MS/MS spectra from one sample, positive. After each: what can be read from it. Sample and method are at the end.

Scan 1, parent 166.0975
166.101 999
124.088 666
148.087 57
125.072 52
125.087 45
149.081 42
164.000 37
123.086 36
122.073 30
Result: Ranked ion formulas (unconfirmed): C8H12N3O+, score 0.88. Top candidate: [M+H]+ of C8H11N3O. Under C8H12N3O+: peaks explained: 148.087 C8H10N3+, 125.072 C6H9N2O+. Observed at 497 s.

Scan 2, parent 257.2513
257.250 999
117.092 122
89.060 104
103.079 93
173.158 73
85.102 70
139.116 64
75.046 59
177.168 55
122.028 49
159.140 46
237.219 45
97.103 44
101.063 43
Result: Unknown. Observed at 448 s.

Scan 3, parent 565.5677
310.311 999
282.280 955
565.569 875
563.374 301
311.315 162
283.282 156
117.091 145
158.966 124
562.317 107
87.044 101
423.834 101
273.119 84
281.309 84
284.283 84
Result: Ion formula probably C36H73N2O2+. Observed at 528 s.
Possible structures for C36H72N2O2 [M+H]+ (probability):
  0.23 N-[2-(hexadecanoylamino)ethyl]octadecanamide, CCCCCCCCCCCCCCCCCC(=O)NCCNC(=O)CCCCCCCCCCCCCCC
  0.08 N-[4-(hexadecanoylamino)butyl]hexadecanamide, CCCCCCCCCCCCCCCC(=O)NCCCCNC(=O)CCCCCCCCCCCCCCC
  0.69 not listed
Fragment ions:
  87.044 C4H7O2+
  117.091 C6H13O2+
  282.280 C18H36NO+
  310.311 C20H40NO+
  565.569 precursor

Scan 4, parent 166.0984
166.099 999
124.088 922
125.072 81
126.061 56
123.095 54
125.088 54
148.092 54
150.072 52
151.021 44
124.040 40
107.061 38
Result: Mass differences fit C2H2O to 124.088. Ranked ion formulas (unconfirmed): C8H12N3O+, score 0.17. Observed at 467 s.

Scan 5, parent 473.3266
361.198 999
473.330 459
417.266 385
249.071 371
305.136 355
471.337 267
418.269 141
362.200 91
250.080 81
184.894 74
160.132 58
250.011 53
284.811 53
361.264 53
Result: Ion formula probably C29H45O5+. A better scan would help confirm this. Observed at 495 s.

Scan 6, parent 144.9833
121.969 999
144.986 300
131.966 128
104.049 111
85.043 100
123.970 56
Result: Ion formula probably C5H2N2NaS+. A better scan would help confirm this. Much of the strong signal is not assigned to this ion. Observed at 503 s.

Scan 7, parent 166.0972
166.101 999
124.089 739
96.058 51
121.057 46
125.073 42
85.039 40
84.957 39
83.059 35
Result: Ranked ion formulas (unconfirmed): C8H12N3O+, score 0.62. Top candidate: [M+H]+ of C8H11N3O. Under C8H12N3O+: peaks explained: 85.039 C3H5N2O+, 83.059 C4H7N2+. Observed at 447 s.

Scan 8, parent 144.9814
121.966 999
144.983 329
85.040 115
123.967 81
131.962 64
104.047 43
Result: Likely inorganic or metal-containing ion. Observed at 530 s.

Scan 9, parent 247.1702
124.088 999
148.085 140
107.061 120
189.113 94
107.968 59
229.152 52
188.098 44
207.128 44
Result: Ion formula probably C16H23O2+. A better scan would help confirm this. Observed at 511 s.

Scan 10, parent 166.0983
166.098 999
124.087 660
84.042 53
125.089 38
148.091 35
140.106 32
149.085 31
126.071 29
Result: Ion C8H12N3O+, likely [M+H]+ of C8H11N3O; structure open. A better scan would help confirm this. Observed at 519 s.
Fragment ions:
  124.087 C6H10N3+
  166.098 precursor

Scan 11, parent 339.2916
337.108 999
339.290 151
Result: Ion formula probably C21H39O3+. A better scan would help confirm this. Much of the strong signal is not assigned to this ion. Observed at 445 s.

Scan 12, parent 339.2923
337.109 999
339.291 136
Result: Ion formula probably C21H39O3+. A better scan would help confirm this. Much of the strong signal is not assigned to this ion. Observed at 446 s.

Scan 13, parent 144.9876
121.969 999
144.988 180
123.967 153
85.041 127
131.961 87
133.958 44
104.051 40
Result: Likely inorganic or metal-containing ion. Observed at 500 s.

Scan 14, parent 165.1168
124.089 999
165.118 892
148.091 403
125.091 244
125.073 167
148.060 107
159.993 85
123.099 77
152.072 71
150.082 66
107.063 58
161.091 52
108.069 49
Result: Mass differences fit NH3 to 148.091. Observed at 506 s.

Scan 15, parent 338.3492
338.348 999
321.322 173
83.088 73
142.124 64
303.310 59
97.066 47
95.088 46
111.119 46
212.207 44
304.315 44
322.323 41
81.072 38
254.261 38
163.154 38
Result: Mass differences fit NH3 to 321.322. Low-mass fragments fit 97.066 C6H9O+. Observed at 497 s.

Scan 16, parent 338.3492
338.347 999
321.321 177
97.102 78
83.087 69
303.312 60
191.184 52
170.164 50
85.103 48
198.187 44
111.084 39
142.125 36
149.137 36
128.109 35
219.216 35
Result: Mass differences fit NH3 to 321.321, H2O + NH3 to 303.312. Low-mass fragments fit 97.102 C7H13+, 83.087 C6H11+. Observed at 498 s.

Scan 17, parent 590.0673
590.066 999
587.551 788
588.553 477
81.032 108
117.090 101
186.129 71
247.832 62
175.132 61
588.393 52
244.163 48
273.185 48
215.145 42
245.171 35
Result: Likely inorganic or metal-containing ion. Observed at 529 s.

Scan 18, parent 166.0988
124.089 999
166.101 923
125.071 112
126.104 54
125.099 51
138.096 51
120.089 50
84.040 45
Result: Mass differences fit C2H2O to 124.089. Ranked ion formulas (unconfirmed): C8H12N3O+, score 0.12. Observed at 461 s.

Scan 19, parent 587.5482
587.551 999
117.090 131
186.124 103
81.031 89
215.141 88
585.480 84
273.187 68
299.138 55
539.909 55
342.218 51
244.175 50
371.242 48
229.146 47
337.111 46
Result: Ion formula probably C36H72N2NaO2+. Another ion of the same compound would help confirm this. Observed at 527 s.

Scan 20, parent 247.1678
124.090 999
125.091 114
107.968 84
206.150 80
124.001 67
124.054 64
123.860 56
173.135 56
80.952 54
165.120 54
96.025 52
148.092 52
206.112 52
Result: Ion formula probably C16H23O2+. A better scan would help confirm this. Much of the strong signal is not assigned to this ion. Observed at 502 s.

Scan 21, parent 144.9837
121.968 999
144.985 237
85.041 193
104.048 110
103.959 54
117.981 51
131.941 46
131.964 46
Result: Ion formula probably C5H2N2NaS+. A better scan would help confirm this. Much of the strong signal is not assigned to this ion. Observed at 497 s.

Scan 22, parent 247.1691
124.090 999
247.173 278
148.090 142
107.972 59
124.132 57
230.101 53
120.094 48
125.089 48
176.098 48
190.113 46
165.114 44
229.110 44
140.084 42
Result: Ion formula probably C16H23O2+. A better scan would help confirm this. Observed at 501 s.

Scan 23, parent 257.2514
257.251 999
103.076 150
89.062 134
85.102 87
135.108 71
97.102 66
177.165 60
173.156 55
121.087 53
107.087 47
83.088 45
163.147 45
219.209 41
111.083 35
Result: Unassigned. Observed at 450 s.

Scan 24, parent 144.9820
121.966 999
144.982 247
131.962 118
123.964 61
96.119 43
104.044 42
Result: Likely inorganic or metal-containing ion. Observed at 510 s.

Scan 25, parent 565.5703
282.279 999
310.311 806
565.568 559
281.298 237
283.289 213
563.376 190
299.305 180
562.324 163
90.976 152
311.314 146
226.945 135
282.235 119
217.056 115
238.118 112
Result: Likely N-[2-(hexadecanoylamino)ethyl]octadecanamide, CCCCCCCCCCCCCCCCCC(=O)NCCNC(=O)CCCCCCCCCCCCCCC or a close isomer (C36H72N2O2, [M+H]+). Likely class: Fatty Acyls. A better scan would help confirm this. Observed at 526 s.
Possible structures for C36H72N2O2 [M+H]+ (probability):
  0.74 N-[2-(hexadecanoylamino)ethyl]octadecanamide, CCCCCCCCCCCCCCCCCC(=O)NCCNC(=O)CCCCCCCCCCCCCCC
  0.26 not listed
Fragment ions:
  282.279 C18H36NO+
  299.305 C18H39N2O+
  310.311 C20H40NO+
  565.568 precursor

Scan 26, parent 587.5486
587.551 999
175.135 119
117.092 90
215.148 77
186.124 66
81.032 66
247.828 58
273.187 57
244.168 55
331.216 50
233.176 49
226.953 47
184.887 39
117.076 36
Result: Ion formula probably C36H72N2NaO2+. Another ion of the same compound would help confirm this. Observed at 529 s.

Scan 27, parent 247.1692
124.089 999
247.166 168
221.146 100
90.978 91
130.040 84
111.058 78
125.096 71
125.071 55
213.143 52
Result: Ion formula probably C16H23O2+. Observed at 455 s.
Fragment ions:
  125.096 C8H13O+

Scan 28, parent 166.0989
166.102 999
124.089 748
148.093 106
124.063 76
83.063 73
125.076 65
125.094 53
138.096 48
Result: Mass differences fit C2H2O to 124.089. Ranked ion formulas (unconfirmed): C8H12N3O+, score 0.57. Top candidate: [M+H]+ of C8H11N3O. Observed at 482 s.

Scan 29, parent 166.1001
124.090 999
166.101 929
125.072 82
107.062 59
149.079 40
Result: Mass differences fit C2H2O to 124.090. Low-mass fragments fit 125.072 C6H9N2O+. Observed at 494 s.

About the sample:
Organism or sample type: Homo sapiens
MS platform: impact
This injection: method: C18 reverse phase, ESI positive, Maxis Impact HD; material: feces; extract: ethanol-water (9:1); time: day 0; clinical group: healthy
Study: Malawi Legume Study
Accession: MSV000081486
